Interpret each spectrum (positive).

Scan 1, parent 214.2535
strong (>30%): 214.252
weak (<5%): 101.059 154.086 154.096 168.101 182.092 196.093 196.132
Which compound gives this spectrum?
Not annotated. Retention time: 1.5 min.

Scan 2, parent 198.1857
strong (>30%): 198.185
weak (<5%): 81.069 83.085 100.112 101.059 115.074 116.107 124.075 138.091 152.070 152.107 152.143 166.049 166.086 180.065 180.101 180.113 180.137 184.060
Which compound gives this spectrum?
Likely formula C12H23NO ([M+H]+, ion C12H24NO+). Retention time: 2.4 min.

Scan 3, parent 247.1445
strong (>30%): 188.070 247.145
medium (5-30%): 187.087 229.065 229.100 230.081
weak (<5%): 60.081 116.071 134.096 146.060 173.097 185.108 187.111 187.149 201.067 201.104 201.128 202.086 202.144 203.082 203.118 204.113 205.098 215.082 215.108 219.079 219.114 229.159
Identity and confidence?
Precursor loses C3H9N to 188.070. Low-mass fragments fit 134.096 C9H12N+. Tentative formulas, best first: C14H19N2O2+ 0.31. Retention time: 2.7 min.

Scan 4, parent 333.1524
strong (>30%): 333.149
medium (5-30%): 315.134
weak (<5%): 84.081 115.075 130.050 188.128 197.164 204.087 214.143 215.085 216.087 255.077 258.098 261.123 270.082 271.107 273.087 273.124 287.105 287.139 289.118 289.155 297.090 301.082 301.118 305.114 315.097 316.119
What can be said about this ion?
Low-mass fragments fit 130.050 C5H8NO3+, 115.075 C6H11O2+, 84.081 C5H10N+. Retention time: 2.9 min.

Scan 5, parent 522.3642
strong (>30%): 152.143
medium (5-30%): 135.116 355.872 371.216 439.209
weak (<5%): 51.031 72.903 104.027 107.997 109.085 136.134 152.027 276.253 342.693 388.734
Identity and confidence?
Low-mass fragments fit 152.143 C10H18N+, 135.116 C10H15+. Retention time: 3.3 min.

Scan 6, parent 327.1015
strong (>30%): 327.097 [C14H19N2O5S+ (precursor)]
medium (5-30%): 89.059 [C4H9O2+] 115.075 [C6H11O2+] 133.085 [C6H13O3+] 182.027 [C8H8NO2S+] 208.042 [C10H10NO2S+] 302.125 309.085
weak (<5%): 52.979 56.965 63.025 83.049 [C5H7O+] 87.032 125.830 170.092 267.165 295.164 309.182
What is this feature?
[M+H]+ of C14H18N2O5S, probably CN(C)S(=O)(=O)c1ccc2c(c1)CCN2C(=O)CCC(=O)O. Retention time: 3.4 min.
Possible structures for C14H18N2O5S [M+H]+ (probability): 0.70 CN(C)S(=O)(=O)c1ccc2c(c1)CCN2C(=O)CCC(=O)O | 0.30 other

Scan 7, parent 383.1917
strong (>30%): 117.054 [C5H9O3+]
medium (5-30%): 59.049 [C3H7O+] 280.226 333.089 337.080
weak (<5%): 161.081 [C7H13O4+] 164.070 351.100
What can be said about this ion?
Likely formula C16H30O10 ([M+H]+, ion C16H31O10+). A better scan would help confirm this. Retention time: 4.5 min.

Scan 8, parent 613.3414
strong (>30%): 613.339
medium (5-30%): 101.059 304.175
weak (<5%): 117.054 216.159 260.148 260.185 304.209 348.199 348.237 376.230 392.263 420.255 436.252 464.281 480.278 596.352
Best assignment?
The ion is C26H54NaO14+. Another ion of the same compound would help confirm this. Retention time: 4.8 min.

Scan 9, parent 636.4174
strong (>30%): 87.043 [C4H7O2+] 89.059 [C4H9O2+] 99.044 [C5H7O2+] 133.085 [C6H13O3+] 143.070 [C7H11O3+]
medium (5-30%): 59.049 [C3H7O+] 71.049 [C4H7O+] 73.028 [C3H5O2+] 101.059 [C5H9O2+] 103.075 [C5H11O2+] 107.070 [C4H11O3+] 113.059 [C6H9O2+] 117.054 [C5H9O3+] 124.909 125.059 [C7H9O2+] 131.070 [C6H11O3+] 145.085 [C7H13O3+] 166.121 171.208 175.095 [C8H15O4+] 292.149 312.116 350.180 494.874 522.485 540.329 568.296 574.427
Which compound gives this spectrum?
Tentative composition C28H62NO14+. The call may need more than this one scan. Retention time: 5.5 min.
Possible structures for C28H58O14 [M+NH4]+ (probability): 0.30 COCCOCCOCCOCCOCCOCCOCCOCCOCCOCCOCCOCCOCCOC | 0.70 other

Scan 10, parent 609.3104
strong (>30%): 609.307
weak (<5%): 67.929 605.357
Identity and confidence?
The ion is C26H50NaO14+. Another ion of the same compound would help confirm this. Retention time: 5.9 min.

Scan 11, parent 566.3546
strong (>30%): 87.044 [C4H7O2+] 91.054 [C7H7+ benzyl/tropylium] 566.359
medium (5-30%): 89.059 [C4H9O2+ (piece *CCOCCO)] 131.070 [C6H11O3+] 133.085 [C6H13O3+ (piece *CCOCCOCCO)] 175.096 [C8H15O4+] 177.112 [C8H17O4+ (piece *CCOCCOCCOCCO)]
weak (<5%): 92.057 107.070 [C4H11O3+ (piece *OCCOCCO)] 113.059 [C6H9O2+] 117.069 [C9H9+] 117.090 [C6H13O2+] 121.065 [C8H9O+ (piece *COCc1ccccc1)] 134.088 165.090 [C10H13O2+ (piece *COCCOCc1ccccc1)] 223.132 [C13H19O3+ (piece *CCOCCOCCOCc1ccccc1)]
Identity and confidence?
[M+NH4]+ of C27H48O11, probably OCCOCCOCCOCCOCCOCCOCCOCCOCCOCCOCc1ccccc1. Class: Benzene and substituted derivatives. Retention time: 6.3 min.
Possible structures for C27H48O11 [M+NH4]+ (probability): 0.74 OCCOCCOCCOCCOCCOCCOCCOCCOCCOCCOCc1ccccc1 | 0.26 other

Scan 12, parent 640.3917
strong (>30%): 89.059 [C4H9O2+ (piece *CCOCCO)] 121.064 [C8H9O+ (piece *CCOc1ccccc1)] 133.085 [C6H13O3+ (piece *CCOCCOCCO)] 165.091 [C10H13O2+ (piece *CCOCCOc1ccccc1)]
medium (5-30%): 87.044 [C4H7O2+] 147.080 [C10H11O+] 177.112 [C8H17O4+ (piece *CCOCCOCCOCCO)] 209.116 [C12H17O3+ (piece *CCOCCOCCOc1ccccc1)]
weak (<5%): 93.070 [C7H9+] 107.070 119.049 [C8H7O+] 131.070 139.076 149.097 439.215 515.242
What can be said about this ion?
[M+NH4]+ of C30H54O13, probably OCCOCCOCCOCCOCCOCCOCCOCCOCCOCCOCCOCCOc1ccccc1. Class: Phenol ethers. Retention time: 6.5 min.
Possible structures for C30H54O13 [M+NH4]+ (probability): 0.74 OCCOCCOCCOCCOCCOCCOCCOCCOCCOCCOCCOCCOc1ccccc1 | 0.26 other

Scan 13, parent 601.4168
strong (>30%): 83.049 [C5H7O+] 127.075 [C7H11O2+] 141.091 [C8H13O2+]
medium (5-30%): 57.034 [C3H5O+] 59.049 [C3H7O+] 69.033 [C4H5O+] 71.049 [C4H7O+] 81.069 [C6H9+] 85.065 [C5H9O+] 87.044 [C4H7O2+] 97.065 [C6H9O+] 99.044 [C5H7O2+] 101.059 [C5H9O2+] 109.064 [C7H9O+] 111.080 [C7H11O+] 115.075 [C6H11O2+] 117.091 [C6H13O2+] 129.091 [C7H13O2+] 143.106 [C8H15O2+] 145.085 [C7H13O3+] 159.101 [C8H15O3+] 217.143 [C11H21O4+]
weak (<5%): 147.101 [C7H15O3+] 185.117 [C10H17O3+]
Which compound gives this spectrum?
Tentative composition C29H61O12+. Retention time: 6.7 min.

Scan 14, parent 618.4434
strong (>30%): 117.054 [C5H9O3+] 131.070 [C6H11O3+]
medium (5-30%): 59.049 [C3H7O+] 73.064 [C4H9O+] 87.044 [C4H7O2+] 89.059 [C4H9O2+] 101.059 [C5H9O2+] 103.075 [C5H11O2+] 117.090 [C6H13O2+] 133.086 [C6H13O3+] 145.085 [C7H13O3+] 147.101 [C7H15O3+] 161.080 [C7H13O4+] 175.132 [C9H19O3+] 177.111 [C8H17O4+] 372.191
weak (<5%): 106.900 170.055 185.025 203.053 203.143 231.140 294.000 326.804 359.866 379.446 440.868 521.193
What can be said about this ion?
Likely formula C29H60O12 ([M+NH4]+, ion C29H64NO12+). A better scan would help confirm this. Retention time: 6.8 min.
Possible structures for C29H60O12 [M+NH4]+ (probability): 0.14 CC(CO)OCC(C)OCC(C)OCC(C)OCC(C)OCC(C)OCC(C)OCCOCCOCCOCCO (in silico) | 0.86 other

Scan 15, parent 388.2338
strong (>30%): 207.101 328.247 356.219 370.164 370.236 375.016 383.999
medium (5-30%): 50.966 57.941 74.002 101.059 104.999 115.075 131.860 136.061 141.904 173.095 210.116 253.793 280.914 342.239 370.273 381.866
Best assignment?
Tentative composition C19H34NO7+. Another ion of the same compound would help confirm this. Retention time: 6.9 min.

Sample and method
Source given for the study: environmental samples
Instrument: LTQ Orbitrap Elite
Sample metadata: site: Tijuana River; latitude and longitude as deposited: 32.55 N, 117.08 W; material: seawater or river water; extract: PPL solid-phase extraction; method: LC-MS/MS positive mode, LTQ Orbitrap Elite; setting: river water (Tijuana River)
Study: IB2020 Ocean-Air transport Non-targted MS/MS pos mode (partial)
Keywords: Non-targted MS/MS, DOM, Aerosols, Anthropogenic pollution
